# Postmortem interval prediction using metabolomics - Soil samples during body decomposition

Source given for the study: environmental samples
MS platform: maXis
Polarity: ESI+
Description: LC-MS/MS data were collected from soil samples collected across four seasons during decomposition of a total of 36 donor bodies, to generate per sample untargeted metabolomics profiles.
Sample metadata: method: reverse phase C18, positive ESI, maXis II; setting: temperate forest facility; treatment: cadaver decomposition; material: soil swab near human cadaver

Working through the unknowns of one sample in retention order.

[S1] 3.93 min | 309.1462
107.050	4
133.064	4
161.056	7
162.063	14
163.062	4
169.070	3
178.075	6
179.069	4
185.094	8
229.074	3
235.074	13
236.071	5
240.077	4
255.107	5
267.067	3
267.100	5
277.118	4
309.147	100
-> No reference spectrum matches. No formula scored well. Losses from the precursor: C3H6 to 267.100.

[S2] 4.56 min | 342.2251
95.082	7
96.079	5	C6H10N+
105.004	5
105.034	14	C7H5O+
128.074	4
139.113	5	C9H15O+
140.068	4
149.063	6
149.138	4
163.076	100	C10H11O2+
163.114	5
164.077	6
169.085	5	C9H13O3+
183.058	5
223.091	6
277.198	6	C14H29O5+ (C4H3N lost)
326.194	4	C17H28NO5+ (CH4 lost)
342.222	14
-> Best ion formula, uncertain: C18H32NO5+. (p = 0.58)

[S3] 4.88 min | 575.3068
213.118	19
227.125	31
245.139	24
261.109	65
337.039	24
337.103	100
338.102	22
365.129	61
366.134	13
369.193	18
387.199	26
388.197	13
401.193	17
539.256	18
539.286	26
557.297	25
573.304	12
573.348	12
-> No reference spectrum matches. No formula scored well. Losses from the precursor: H2O to 557.297, 2 H2O to 539.286.

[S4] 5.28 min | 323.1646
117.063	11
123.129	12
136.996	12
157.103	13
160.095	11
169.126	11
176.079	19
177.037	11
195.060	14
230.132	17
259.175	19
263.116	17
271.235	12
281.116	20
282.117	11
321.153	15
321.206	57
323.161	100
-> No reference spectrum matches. No formula scored well. Losses from the precursor: C3H6 to 281.116.

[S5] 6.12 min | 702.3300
163.074	86	C10H11O2+
164.078	12
343.152	41	C20H23O5+
344.155	11
365.135	100
-> Best ion formula, uncertain: C40H48NO10+. Another ion of the same compound would help confirm this. (p = 0.54)

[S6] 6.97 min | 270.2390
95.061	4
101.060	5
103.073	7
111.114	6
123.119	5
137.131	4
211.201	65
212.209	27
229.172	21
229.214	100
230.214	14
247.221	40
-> Best ion formula, uncertain: C16H32NO2+. This scan alone may not settle the call. Some main peaks are unassigned, so the spectrum may be mixed.

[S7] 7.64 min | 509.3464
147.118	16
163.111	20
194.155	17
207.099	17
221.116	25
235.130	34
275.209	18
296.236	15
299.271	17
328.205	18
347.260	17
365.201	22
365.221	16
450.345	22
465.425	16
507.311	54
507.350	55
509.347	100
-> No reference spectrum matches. No formula scored well.

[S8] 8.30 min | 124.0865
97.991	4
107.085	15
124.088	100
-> Best ion formula, uncertain: C6H10N3+. Possibly formed in the source.

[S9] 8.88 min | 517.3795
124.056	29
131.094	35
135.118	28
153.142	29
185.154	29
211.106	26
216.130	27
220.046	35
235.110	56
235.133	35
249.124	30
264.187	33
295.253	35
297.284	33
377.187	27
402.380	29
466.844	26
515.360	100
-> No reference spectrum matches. No formula scored well. Small ions: 135.118 C10H15+.

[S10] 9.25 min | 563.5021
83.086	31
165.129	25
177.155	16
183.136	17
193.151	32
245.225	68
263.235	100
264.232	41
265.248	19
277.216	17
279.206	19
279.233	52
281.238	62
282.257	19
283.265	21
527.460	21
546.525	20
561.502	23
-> Best ion formula, uncertain: C36H67O4+.
